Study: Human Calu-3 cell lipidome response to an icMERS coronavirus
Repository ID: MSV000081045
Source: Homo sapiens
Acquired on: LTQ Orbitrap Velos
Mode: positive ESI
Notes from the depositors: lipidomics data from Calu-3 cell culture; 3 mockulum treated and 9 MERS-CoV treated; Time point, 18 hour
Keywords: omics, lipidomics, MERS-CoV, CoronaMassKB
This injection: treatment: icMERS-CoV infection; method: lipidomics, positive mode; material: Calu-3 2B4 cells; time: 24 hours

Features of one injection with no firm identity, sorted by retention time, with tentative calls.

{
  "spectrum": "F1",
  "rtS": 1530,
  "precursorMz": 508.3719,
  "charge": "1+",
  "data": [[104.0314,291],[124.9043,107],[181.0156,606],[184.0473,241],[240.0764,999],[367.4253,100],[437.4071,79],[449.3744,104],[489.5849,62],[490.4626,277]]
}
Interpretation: Best ion formula, uncertain: C26H55NO6P+.

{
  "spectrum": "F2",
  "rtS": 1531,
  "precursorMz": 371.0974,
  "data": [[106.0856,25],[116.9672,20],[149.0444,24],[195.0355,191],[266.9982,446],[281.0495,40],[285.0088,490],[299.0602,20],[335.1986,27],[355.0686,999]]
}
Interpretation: Likely siloxane background ion.

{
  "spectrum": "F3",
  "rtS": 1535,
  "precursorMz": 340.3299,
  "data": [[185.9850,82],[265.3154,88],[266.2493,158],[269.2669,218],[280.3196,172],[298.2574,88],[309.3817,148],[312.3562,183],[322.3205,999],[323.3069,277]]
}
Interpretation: Best ion formula, uncertain: C20H42N3O+.

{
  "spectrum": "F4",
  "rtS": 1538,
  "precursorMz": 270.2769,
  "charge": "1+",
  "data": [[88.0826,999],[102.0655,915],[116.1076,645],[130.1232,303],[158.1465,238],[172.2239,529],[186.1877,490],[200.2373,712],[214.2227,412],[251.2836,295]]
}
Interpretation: Formula: undetermined. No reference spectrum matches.

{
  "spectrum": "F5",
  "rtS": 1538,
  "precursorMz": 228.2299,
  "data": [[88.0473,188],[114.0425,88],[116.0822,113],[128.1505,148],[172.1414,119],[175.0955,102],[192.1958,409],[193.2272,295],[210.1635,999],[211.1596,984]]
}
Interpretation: Best ion formula, uncertain: C14H30NO+. A better scan would help confirm this. Some main peaks are unassigned, so the spectrum may be mixed.

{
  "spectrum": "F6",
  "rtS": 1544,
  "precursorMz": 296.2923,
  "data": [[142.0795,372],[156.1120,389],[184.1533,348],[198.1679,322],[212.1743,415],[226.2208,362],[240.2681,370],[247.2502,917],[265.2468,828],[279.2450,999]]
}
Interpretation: Best ion formula, uncertain: C19H38NO+. A better scan would help confirm this. Some main peaks are unassigned, so the spectrum may be mixed.

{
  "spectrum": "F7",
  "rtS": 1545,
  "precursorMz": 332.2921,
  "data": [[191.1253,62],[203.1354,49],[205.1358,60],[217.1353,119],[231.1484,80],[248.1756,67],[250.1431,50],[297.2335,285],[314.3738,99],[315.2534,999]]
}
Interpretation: The ion is C22H38NO+. A better scan would help confirm this.

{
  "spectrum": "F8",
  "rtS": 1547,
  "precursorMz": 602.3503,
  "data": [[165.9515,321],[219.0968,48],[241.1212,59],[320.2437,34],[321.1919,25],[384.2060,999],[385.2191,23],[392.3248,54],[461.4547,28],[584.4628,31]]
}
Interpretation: Likely Cn1c(=O)n(Cc2cc(C(C)(C)C)c(O)c(C(C)(C)C)c2)c(=O)n(Cc2cc(C(C)(C)C)c(O)c(C(C)(C)C)c2)c1=O (C34H49N3O5, [M+Na]+). A better scan would help confirm this.
Chance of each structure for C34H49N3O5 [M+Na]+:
  Cn1c(=O)n(Cc2cc(C(C)(C)C)c(O)c(C(C)(C)C)c2)c(=O)n(Cc2cc(C(C)(C)C)c(O)c(C(C)(C)C)c2)c1=O, p=0.70
  not listed, p=0.30
Peaks:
  384.2060: C25H29NaO2+•
  241.1212: C16H17O2+
  219.0968: C8H15N2O5+

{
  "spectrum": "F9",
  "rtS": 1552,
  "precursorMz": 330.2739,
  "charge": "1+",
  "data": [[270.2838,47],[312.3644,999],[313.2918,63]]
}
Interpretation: The ion is C20H37NNaO+. This ion alone may not settle the call.

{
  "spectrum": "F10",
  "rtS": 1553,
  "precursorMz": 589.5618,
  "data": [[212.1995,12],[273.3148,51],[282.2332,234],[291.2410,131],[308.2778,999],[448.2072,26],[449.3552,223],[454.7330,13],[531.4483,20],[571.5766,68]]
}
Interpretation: Best ion formula, uncertain: C38H73N2O2+. A better scan would help confirm this. Some main peaks are unassigned, so the spectrum may be mixed.

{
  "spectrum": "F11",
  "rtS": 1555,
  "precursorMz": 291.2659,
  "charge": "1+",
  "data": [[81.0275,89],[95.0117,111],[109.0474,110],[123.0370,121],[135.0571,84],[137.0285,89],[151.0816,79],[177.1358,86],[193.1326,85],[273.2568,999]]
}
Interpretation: C20H35O+; most likely C20H34O as [M+H]+. No structure assigned.
Chance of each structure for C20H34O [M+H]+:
  Manoyl oxide, C=CC1(C)CCC2C(C)(CCC3C(C)(C)CCCC32C)O1, p=0.14
  not listed, p=0.86
Peaks:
  273.2568: C20H33+ (loss of H2O)

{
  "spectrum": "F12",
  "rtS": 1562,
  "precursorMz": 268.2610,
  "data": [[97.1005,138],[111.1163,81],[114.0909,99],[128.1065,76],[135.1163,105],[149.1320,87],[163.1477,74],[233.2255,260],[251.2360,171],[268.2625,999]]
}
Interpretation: Likely the lipid FA 17:1 amide (C17H33NO, [M+H]+).
Peaks:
  268.2625: C17H34NO+ (precursor)
  251.2360: C17H31O+ (loss of NH3)
  233.2255: C17H29+ (loss of H2O + NH3)
  135.1163: C10H15+
  128.1065: C7H14NO+
  114.0909: C6H12NO+
  111.1163: C8H15+
  97.1005: C7H13+

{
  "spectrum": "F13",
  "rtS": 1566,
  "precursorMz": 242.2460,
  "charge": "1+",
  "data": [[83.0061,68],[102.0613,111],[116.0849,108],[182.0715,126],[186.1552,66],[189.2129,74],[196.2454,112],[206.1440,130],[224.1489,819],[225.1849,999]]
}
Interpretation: Best ion formula, uncertain: C15H32NO+. A better scan would help confirm this. Some main peaks are unassigned, so the spectrum may be mixed.

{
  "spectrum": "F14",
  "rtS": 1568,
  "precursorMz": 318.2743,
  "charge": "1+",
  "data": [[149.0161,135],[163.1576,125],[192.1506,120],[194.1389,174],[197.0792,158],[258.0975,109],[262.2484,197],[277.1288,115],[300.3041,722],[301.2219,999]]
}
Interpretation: The ion is C19H37NNaO+. This ion alone may not settle the call.

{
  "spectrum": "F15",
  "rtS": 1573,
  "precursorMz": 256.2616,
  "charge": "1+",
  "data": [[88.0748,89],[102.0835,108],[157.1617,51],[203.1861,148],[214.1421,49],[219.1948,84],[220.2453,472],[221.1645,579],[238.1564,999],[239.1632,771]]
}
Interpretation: Best ion formula, uncertain: C16H34NO+. A better scan would help confirm this. Some main peaks are unassigned, so the spectrum may be mixed.

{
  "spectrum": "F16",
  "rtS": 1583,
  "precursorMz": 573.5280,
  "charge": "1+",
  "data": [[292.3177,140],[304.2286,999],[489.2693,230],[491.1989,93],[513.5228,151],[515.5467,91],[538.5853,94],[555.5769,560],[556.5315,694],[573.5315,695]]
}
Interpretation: Best ion formula, uncertain: C35H70N2NaO2+. This ion alone may not settle the call.

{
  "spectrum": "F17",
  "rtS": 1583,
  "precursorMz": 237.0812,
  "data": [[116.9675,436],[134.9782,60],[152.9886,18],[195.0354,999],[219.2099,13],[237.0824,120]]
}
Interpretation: Reads as calcium adduct ion (CaC8H21O3S+).

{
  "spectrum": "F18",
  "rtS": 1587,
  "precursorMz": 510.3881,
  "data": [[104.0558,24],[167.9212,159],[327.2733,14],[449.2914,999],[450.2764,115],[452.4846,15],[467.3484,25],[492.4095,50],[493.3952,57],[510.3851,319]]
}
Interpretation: The ion is C26H57NO6P+. A better scan would help confirm this. Some main peaks are unassigned, so the spectrum may be mixed.

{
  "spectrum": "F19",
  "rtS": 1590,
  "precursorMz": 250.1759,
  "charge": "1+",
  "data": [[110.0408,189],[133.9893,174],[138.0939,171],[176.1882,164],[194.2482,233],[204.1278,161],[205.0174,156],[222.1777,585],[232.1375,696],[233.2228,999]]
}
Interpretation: The ion is C13H25NNaO2+. This ion alone may not settle the call. Some main peaks are unassigned, so the spectrum may be mixed.

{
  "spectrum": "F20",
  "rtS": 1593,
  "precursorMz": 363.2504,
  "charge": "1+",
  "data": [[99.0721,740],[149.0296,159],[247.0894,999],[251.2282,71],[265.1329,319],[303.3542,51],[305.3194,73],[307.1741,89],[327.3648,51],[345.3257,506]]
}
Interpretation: Best ion formula, uncertain: C22H35O4+.

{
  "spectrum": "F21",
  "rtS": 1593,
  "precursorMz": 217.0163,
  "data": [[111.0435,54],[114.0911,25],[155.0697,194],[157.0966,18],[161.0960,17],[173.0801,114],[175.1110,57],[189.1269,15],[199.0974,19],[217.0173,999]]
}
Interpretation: Fragments with one fitting formula: 111.0435 C6H7O2+. Formula: undetermined. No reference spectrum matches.

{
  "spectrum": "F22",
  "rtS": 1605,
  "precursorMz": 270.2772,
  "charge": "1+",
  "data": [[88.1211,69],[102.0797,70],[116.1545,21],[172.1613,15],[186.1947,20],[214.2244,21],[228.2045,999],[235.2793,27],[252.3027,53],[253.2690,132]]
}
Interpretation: The ion is C17H36NO+. A better scan would help confirm this. Some main peaks are unassigned, so the spectrum may be mixed.

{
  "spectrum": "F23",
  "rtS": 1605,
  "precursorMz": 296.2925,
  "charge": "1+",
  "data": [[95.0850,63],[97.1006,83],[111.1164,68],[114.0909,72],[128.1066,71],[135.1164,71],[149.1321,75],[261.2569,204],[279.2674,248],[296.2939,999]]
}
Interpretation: Tentatively the lipid FA 19:1 amide (C19H37NO, [M+H]+).
Peaks:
  296.2939: C19H38NO+ (precursor)
  279.2674: C19H35O+ (loss of NH3)
  261.2569: C19H33+ (loss of H2O + NH3)
  149.1321: C11H17+
  135.1164: C10H15+
  128.1066: C7H14NO+
  114.0909: C6H12NO+
  111.1164: C8H15+
  97.1006: C7H13+
  95.0850: C7H11+

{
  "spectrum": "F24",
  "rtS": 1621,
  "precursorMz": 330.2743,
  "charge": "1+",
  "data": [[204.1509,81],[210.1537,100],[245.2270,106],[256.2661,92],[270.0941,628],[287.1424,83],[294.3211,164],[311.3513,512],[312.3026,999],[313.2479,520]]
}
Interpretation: The ion is C20H37NNaO+. This ion alone may not settle the call.

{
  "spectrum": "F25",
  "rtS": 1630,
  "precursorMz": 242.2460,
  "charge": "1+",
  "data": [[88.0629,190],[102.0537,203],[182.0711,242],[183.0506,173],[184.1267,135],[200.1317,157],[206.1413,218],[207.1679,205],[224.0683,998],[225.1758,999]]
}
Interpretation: The ion is C15H32NO+. A better scan would help confirm this. Some main peaks are unassigned, so the spectrum may be mixed.

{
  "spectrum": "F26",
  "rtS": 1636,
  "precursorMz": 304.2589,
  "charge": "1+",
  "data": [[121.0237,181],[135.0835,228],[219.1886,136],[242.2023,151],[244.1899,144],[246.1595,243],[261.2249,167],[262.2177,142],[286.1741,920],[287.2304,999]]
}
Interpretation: The ion is C18H35NNaO+. This ion alone may not settle the call.

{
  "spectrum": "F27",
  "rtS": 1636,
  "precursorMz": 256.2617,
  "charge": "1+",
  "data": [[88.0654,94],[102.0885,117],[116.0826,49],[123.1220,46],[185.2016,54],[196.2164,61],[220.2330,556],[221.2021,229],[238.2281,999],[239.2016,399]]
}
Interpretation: Best ion formula, uncertain: C16H34NO+.

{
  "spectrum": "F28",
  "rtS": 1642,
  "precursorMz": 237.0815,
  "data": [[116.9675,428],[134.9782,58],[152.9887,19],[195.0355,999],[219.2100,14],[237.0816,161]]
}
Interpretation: Reads as calcium adduct ion (CaC8H21O3S+).

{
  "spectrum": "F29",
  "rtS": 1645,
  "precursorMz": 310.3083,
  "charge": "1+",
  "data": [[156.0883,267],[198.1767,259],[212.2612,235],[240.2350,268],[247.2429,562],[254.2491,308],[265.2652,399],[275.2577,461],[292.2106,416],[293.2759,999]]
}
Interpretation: The ion is C20H40NO+. A better scan would help confirm this. Some main peaks are unassigned, so the spectrum may be mixed.

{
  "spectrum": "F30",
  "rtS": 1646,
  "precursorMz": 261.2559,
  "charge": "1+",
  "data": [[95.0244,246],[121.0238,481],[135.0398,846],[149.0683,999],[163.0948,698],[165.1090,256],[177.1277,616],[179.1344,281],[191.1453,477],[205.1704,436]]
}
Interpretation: The ion is C19H33+. A better scan would help confirm this. Some main peaks are unassigned, so the spectrum may be mixed.

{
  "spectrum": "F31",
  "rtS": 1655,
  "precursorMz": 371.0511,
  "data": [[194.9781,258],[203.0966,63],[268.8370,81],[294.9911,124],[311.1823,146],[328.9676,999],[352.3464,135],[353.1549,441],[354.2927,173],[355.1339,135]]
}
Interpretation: Likely metal adduct ion. A better scan would help confirm this.

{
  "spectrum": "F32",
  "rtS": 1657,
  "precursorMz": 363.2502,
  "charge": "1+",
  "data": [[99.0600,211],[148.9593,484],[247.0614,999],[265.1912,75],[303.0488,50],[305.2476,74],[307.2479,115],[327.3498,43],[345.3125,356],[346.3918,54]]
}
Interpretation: The ion is C22H35O4+. A better scan would help confirm this. Some main peaks are unassigned, so the spectrum may be mixed.

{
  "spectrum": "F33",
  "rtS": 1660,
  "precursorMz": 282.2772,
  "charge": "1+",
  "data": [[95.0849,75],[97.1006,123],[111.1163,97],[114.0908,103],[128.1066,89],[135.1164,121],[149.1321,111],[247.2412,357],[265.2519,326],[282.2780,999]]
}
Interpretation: Tentatively the lipid FA 18:1 amide (C18H35NO, [M+H]+).
Peaks:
  282.2780: C18H36NO+ (precursor)
  265.2519: C18H33O+ (loss of NH3)
  247.2412: C18H31+ (loss of H2O + NH3)
  149.1321: C11H17+
  135.1164: C10H15+
  128.1066: C7H14NO+
  114.0908: C6H12NO+
  111.1163: C8H15+
  97.1006: C7H13+
  95.0849: C7H11+

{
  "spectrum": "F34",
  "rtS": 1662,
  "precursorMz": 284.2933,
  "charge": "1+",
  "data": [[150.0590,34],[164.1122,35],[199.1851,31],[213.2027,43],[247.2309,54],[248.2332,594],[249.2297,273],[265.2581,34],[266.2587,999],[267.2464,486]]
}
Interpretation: Best ion formula, uncertain: C18H38NO+. A better scan would help confirm this. Some main peaks are unassigned, so the spectrum may be mixed.
